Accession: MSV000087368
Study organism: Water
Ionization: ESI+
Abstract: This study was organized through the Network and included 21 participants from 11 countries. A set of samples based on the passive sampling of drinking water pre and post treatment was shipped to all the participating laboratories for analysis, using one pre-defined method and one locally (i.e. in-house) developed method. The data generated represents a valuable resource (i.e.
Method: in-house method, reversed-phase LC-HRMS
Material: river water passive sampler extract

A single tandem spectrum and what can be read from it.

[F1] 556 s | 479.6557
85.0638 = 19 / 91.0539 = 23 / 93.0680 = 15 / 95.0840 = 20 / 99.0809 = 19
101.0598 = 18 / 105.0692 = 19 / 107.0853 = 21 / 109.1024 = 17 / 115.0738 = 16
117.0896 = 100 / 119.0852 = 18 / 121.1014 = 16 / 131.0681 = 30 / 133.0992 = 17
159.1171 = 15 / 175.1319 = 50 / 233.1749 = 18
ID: By mass alone: 159.1171 C12H15+, 121.1014 C9H13+, 119.0852 C9H11+, 107.0853 C8H11+, 101.0598 C5H9O2+, 99.0809 C6H11O+, 91.0539 C7H7+. Commonly read as 91.0539 (benzyl or tropylium), though other structures fit.
